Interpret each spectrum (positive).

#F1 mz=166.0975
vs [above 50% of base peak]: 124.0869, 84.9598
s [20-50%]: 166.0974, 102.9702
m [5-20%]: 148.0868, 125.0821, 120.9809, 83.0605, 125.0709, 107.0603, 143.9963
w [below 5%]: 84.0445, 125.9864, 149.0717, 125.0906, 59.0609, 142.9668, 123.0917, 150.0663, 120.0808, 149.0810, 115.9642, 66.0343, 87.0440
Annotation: Best ion formula, uncertain: C8H12N3O+. RT 4.8 min.

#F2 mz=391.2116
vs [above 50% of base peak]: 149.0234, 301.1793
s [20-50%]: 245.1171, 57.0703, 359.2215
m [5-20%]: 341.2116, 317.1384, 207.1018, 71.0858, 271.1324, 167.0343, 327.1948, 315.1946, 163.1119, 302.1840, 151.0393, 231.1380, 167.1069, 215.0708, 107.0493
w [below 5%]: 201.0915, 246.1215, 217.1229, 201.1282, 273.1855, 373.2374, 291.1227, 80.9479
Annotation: C22H31O6+; most likely C22H30O6 as [M+H]+. No structure assigned. Estimated probability 0.73. RT 4.7 min.
Fragment ions: 327.1948 = C21H27O3+ (CH2O2 + H2O lost); 317.1384 = C18H21O5+ (C4H10O lost); 315.1946 = C20H27O3+ (C2H4O3 lost); 301.1793 = C19H25O3+ (C3H6O3 lost); 271.1324 = C17H19O3+; 245.1171 = C15H17O3+; 231.1380 = C15H19O2+; 217.1229 = C14H17O2+; 215.0708 = C13H11O3+; 207.1018 = C12H15O3+; 201.1282 = C14H17O+; 201.0915 = C13H13O2+; 167.1069 = C10H15O2+; 167.0343 = C8H7O4+; 163.1119 = C11H15O+; 151.0393 = C8H7O3+; 149.0234 = C8H5O3+; 107.0493 = C7H7O+; 71.0858 = C5H11+; 57.0703 = C4H9+

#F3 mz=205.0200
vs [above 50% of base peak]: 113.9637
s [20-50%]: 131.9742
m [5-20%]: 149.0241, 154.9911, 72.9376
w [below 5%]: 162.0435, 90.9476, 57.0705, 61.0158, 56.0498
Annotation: Likely inorganic or metal-containing ion. Estimated probability 0.80. RT 4.8 min.

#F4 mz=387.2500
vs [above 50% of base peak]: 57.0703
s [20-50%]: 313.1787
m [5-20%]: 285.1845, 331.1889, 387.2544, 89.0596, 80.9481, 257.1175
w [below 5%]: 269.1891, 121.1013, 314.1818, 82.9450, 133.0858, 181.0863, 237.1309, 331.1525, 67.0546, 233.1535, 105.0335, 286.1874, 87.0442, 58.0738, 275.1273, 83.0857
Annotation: C24H35O4+; most likely C24H34O4 as [M+H]+. No structure assigned. Estimated probability 0.77. RT 4.8 min.
Fragment ions: 387.2544 = C24H35O4+ (precursor); 331.1889 = C20H27O4+ (C4H8 lost); 313.1787 = C20H25O3+ (C4H10O lost); 285.1845 = C19H25O2+; 269.1891 = C19H25O+; 257.1175 = C16H17O3+; 121.1013 = C9H13+; 57.0703 = C4H9+

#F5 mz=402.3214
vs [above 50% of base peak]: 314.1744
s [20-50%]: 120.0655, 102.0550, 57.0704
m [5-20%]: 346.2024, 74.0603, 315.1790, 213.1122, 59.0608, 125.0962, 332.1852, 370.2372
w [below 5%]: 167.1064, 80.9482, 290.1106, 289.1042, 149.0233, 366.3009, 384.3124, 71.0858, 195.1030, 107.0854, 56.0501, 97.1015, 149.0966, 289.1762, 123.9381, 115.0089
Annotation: Best ion formula, uncertain: C22H44NO5+. Much of the strong signal is not assigned to this ion. RT 4.8 min.

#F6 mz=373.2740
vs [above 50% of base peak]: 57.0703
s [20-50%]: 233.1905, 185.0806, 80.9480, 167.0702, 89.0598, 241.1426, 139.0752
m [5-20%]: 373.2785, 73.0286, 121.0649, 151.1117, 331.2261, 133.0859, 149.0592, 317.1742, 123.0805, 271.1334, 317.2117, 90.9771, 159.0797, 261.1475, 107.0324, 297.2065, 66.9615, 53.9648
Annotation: Best ion formula, uncertain: C24H37O3+. Estimated probability 0.65. RT 4.8 min.
Fragment ions: 331.2261 = C21H31O3+ (C3H6 lost); 317.2117 = C20H29O3+ (C4H8 lost); 261.1475 = C16H21O3+; 233.1905 = C16H25O+; 167.0702 = C9H11O3+; 159.0797 = C11H11O+; 151.1117 = C10H15O+; 149.0592 = C9H9O2+; 139.0752 = C8H11O2+; 123.0805 = C8H11O+; 121.0649 = C8H9O+; 73.0286 = C3H5O2+; 57.0703 = C4H9+

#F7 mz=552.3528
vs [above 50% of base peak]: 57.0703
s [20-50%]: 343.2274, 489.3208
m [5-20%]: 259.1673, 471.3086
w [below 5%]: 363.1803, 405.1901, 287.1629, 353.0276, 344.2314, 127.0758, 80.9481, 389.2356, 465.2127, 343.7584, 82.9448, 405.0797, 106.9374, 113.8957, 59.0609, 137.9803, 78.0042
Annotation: Best ion formula, uncertain: C30H50NO8+. A better scan would help confirm this. Estimated probability 0.75. RT 4.8 min.
Fragment ions: 489.3208 = C29H45O6+ (CH5NO2 lost); 471.3086 = C29H43O5+ (CH7NO3 lost); 363.1803 = C20H27O6+; 343.2274 = C22H31O3+; 287.1629 = C18H23O3+; 57.0703 = C4H9+

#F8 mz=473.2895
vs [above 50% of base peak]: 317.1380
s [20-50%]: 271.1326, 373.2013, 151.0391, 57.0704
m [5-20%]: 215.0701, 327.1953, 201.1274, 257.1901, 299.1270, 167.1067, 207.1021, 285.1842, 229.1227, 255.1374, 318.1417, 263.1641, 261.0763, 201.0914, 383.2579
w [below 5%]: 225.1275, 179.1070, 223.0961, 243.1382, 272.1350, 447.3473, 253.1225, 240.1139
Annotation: C28H41O6+; most likely C28H40O6 as [M+H]+. No structure assigned. Estimated probability 0.84. RT 4.7 min.
Fragment ions: 383.2579 = C25H35O3+ (C3H6O3 lost); 373.2013 = C22H29O5+; 327.1953 = C21H27O3+; 317.1380 = C18H21O5+; 299.1270 = C18H19O4+; 285.1842 = C19H25O2+; 271.1326 = C17H19O3+; 263.1641 = C16H23O3+; 261.0763 = C14H13O5+; 257.1901 = C18H25O+; 255.1374 = C17H19O2+; 229.1227 = C15H17O2+; 225.1275 = C16H17O+; 215.0701 = C13H11O3+; 207.1021 = C12H15O3+; 201.1274 = C14H17O+; 201.0914 = C13H13O2+; 179.1070 = C11H15O2+; 167.1067 = C10H15O2+; 151.0391 = C8H7O3+; 57.0704 = C4H9+

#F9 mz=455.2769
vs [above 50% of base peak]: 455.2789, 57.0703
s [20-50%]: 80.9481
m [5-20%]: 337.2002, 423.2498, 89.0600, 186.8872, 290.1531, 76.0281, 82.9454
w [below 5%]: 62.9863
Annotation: Best ion formula, uncertain: C28H39O5+. This ion alone may not settle the call. Estimated probability 0.51. RT 4.8 min.
Fragment ions: 455.2789 = C28H39O5+ (precursor); 337.2002 = C19H29O5+; 57.0703 = C4H9+

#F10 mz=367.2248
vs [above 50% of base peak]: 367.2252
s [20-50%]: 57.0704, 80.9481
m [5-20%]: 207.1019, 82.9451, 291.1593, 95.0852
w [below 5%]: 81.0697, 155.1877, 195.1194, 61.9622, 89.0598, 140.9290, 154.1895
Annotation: Best ion formula, uncertain: C22H32NaO3+. This ion alone may not settle the call. RT 4.8 min.

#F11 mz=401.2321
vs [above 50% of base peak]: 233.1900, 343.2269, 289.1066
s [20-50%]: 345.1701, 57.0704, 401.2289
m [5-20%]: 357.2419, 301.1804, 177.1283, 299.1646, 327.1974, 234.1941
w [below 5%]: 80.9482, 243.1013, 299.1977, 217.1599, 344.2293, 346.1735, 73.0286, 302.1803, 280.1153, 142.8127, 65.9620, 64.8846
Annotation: Best ion formula, uncertain: C24H33O5+. Estimated probability 0.55. RT 4.8 min.
Fragment ions: 401.2289 = C24H33O5+ (precursor); 357.2419 = C23H33O3+ (CO2 lost); 345.1701 = C20H25O5+ (C4H8 lost); 343.2269 = C22H31O3+ (C2H2O2 lost); 301.1804 = C19H25O3+; 299.1646 = C19H23O3+; 289.1066 = C16H17O5+; 243.1013 = C15H15O3+; 233.1900 = C16H25O+; 177.1283 = C12H17O+; 57.0704 = C4H9+
Ranked candidates for C24H32O5 [M+H]+: Mammea C/BB, (-)-, CCCCCc1cc(=O)oc2c(C(=O)C(C)CC)c(O)c(CC=C(C)C)c(O)c12: 0.11; Mammea C/AA, CCCCCc1cc(=O)oc2c(CC=C(C)C)c(O)c(C(=O)CC(C)C)c(O)c12: 0.03; other: 0.86

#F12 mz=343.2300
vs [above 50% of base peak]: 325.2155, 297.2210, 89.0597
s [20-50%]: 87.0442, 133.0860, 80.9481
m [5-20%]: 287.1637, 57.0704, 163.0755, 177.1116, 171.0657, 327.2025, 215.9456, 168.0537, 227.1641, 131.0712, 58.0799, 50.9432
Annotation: Small ions: 133.0860 C6H13O3+, 89.0597 C4H9O2+, 87.0442 C4H7O2+, 57.0704 C4H9+. Commonly read as 133.0860 (polyethylene glycol unit), 89.0597 (polyethylene glycol unit), though other structures fit. RT 4.7 min.

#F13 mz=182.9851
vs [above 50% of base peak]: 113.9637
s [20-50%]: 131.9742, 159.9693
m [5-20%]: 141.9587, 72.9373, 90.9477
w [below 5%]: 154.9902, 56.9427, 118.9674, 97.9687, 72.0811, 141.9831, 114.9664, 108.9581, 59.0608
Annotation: Likely inorganic or metal-containing ion. Estimated probability 0.80. RT 4.7 min.

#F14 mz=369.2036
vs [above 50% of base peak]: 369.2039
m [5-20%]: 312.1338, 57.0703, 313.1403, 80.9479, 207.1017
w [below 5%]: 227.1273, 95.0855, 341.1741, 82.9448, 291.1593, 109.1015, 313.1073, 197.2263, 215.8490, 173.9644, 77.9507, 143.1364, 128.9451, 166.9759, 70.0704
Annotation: Best ion formula, uncertain: C21H30NaO4+. Estimated probability 0.69. RT 4.7 min.
Fragment ions: 369.2039 = C21H30NaO4+ (precursor); 313.1403 = C17H22NaO4+ (C4H8 lost); 312.1338 = C17H21NaO4+•; 291.1593 = C17H23O4+ (C4H7Na lost); 227.1273 = C12H19O4+; 207.1017 = C12H15O3+; 109.1015 = C8H13+; 95.0855 = C7H11+; 57.0703 = C4H9+

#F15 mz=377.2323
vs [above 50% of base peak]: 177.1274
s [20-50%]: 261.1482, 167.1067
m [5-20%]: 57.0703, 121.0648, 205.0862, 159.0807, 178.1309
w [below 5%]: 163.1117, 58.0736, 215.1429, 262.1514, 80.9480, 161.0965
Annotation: C22H33O5+; most likely C22H32O5 as [M+H]+. No structure assigned. Estimated probability 0.86. RT 4.8 min.
Fragment ions: 261.1482 = C16H21O3+; 205.0862 = C12H13O3+; 177.1274 = C12H17O+; 167.1067 = C10H15O2+; 159.0807 = C11H11O+; 121.0648 = C8H9O+; 57.0703 = C4H9+

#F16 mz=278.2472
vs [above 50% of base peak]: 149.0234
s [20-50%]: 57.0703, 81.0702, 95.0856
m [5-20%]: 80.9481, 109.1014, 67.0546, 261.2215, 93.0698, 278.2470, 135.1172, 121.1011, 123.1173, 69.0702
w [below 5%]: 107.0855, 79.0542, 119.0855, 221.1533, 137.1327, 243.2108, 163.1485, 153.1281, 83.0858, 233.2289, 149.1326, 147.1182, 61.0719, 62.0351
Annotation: Best ion formula, uncertain: C18H32NO+. Much of the strong signal is not assigned to this ion. RT 4.8 min.

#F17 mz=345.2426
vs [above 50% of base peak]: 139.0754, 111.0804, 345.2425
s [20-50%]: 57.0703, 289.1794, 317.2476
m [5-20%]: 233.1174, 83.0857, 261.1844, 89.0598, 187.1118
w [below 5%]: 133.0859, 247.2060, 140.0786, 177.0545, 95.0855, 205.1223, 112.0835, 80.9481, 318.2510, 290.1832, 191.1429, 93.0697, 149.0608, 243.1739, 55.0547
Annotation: C22H33O3+; most likely C22H32O3 as [M+H]+. No structure assigned. Estimated probability 0.87. RT 4.8 min.
Fragment ions: 345.2425 = C22H33O3+ (precursor); 317.2476 = C21H33O2+ (CO lost); 289.1794 = C18H25O3+ (C4H8 lost); 261.1844 = C17H25O2+ (C5H8O lost); 247.2060 = C17H27O+ (C5H6O2 lost); 233.1174 = C14H17O3+; 187.1118 = C13H15O+; 139.0754 = C8H11O2+; 111.0804 = C7H11O+; 83.0857 = C6H11+; 57.0703 = C4H9+

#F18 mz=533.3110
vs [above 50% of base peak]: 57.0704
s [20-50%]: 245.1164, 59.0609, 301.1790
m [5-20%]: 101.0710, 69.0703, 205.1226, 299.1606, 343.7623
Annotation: C30H45O8+; most likely C30H44O8 as [M+H]+. No structure assigned. Estimated probability 0.80. RT 4.7 min.
Fragment ions: 301.1790 = C19H25O3+; 245.1164 = C15H17O3+; 205.1226 = C13H17O2+; 69.0703 = C5H9+; 57.0704 = C4H9+

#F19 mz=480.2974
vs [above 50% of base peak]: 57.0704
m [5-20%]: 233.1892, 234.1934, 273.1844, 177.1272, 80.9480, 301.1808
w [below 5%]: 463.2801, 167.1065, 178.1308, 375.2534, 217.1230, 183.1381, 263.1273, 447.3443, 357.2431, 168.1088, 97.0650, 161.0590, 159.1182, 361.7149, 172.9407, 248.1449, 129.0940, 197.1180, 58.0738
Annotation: Best ion formula, uncertain: C26H42NO7+. A better scan would help confirm this. Estimated probability 0.52. RT 4.8 min.
Fragment ions: 301.1808 = C19H25O3+; 273.1844 = C18H25O2+; 233.1892 = C16H25O+; 177.1272 = C12H17O+; 167.1065 = C10H15O2+; 57.0704 = C4H9+

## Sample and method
Source given for the study: environmental samples
Acquired on: Q Exactive
Preparation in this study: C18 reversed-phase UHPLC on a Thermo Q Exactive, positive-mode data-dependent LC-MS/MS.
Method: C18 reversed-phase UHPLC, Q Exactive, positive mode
Dataset: EMP 500 Metabolomics
Accession: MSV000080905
